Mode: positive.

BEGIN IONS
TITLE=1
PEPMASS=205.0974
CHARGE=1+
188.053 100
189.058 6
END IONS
Composition C11H13N2O2+; not identified further. This scan alone may not settle the call. Some main peaks are unassigned, so the spectrum may be mixed. It comes off at 17.3 min. CE 35.

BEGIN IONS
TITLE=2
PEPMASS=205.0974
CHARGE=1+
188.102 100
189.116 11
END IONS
Composition C11H13N2O2+; not identified further. This scan alone may not settle the call. Some main peaks are unassigned, so the spectrum may be mixed. It comes off at 17.3 min. CE 35.

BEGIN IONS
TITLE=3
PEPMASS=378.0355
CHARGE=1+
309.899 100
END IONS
Likely inorganic or metal-containing ion. This scan alone may not settle the call. It comes off at 17.3 min. CE 35.

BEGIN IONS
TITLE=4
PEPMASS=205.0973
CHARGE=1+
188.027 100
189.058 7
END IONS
Composition C11H13N2O2+; not identified further. This scan alone may not settle the call. Some main peaks are unassigned, so the spectrum may be mixed. It comes off at 17.3 min. CE 35.

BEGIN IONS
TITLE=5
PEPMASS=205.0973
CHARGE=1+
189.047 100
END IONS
Tentative composition C11H13N2O2+. This scan alone may not settle the call. Some main peaks are unassigned, so the spectrum may be mixed. It comes off at 17.4 min. CE 35.

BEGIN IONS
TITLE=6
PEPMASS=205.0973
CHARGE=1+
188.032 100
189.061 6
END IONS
Composition C11H13N2O2+; not identified further. This scan alone may not settle the call. Some main peaks are unassigned, so the spectrum may be mixed. It comes off at 17.4 min. CE 35.

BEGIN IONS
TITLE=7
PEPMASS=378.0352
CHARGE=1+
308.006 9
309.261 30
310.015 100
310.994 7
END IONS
Likely inorganic or metal-containing ion. This scan alone may not settle the call. It comes off at 17.4 min. CE 35.

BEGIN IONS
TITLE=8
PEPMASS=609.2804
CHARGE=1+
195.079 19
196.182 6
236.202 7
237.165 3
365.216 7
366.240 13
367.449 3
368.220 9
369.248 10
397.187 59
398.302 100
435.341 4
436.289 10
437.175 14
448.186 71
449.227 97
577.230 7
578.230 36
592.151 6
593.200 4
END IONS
Tentative composition C33H41N2O9+. This scan alone may not settle the call. It comes off at 17.8 min. CE 35.
Peak assignments: 449.227 = C23H33N2O7+; 365.216 = C17H33O8+; 236.202 = C15H26NO+; 195.079 = C14H11O+

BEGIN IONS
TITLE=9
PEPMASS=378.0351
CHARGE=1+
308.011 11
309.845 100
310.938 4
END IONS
Likely inorganic or metal-containing ion. This scan alone may not settle the call. It comes off at 17.8 min. CE 35.

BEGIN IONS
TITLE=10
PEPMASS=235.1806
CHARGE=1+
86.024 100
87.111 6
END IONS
Tentative composition C14H23N2O+. Some main peaks are unassigned, so the spectrum may be mixed. It comes off at 17.9 min. CE 35.

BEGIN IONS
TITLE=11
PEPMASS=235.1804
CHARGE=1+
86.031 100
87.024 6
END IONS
Tentative composition C14H23N2O+. Some main peaks are unassigned, so the spectrum may be mixed. It comes off at 18.1 min. CE 35.

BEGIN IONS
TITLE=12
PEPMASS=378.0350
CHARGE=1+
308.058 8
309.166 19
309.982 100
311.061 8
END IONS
Likely inorganic or metal-containing ion. It comes off at 18.2 min. CE 35.

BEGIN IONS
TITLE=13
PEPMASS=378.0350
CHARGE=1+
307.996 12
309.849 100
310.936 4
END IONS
Likely inorganic or metal-containing ion. This scan alone may not settle the call. It comes off at 18.2 min. CE 35.

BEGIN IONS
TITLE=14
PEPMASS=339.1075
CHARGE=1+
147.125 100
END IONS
Likely siloxane background ion. This scan alone may not settle the call. It comes off at 18.4 min. CE 35.

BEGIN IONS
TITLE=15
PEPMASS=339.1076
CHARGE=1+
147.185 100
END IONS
Likely siloxane background ion. This scan alone may not settle the call. It comes off at 18.5 min. CE 35.

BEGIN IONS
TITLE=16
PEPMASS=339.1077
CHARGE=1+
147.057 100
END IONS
Likely siloxane background ion. This scan alone may not settle the call. It comes off at 18.5 min. CE 35.

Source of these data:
Listed for the study as a whole: Jatropha curcas, blank sample
Mass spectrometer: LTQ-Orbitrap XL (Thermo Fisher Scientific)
Run details: dev stage: stage 4; isolate: KDRI2022_SE15_JC0004; organism: Jatropha curcas; tissue: fruit
Dataset: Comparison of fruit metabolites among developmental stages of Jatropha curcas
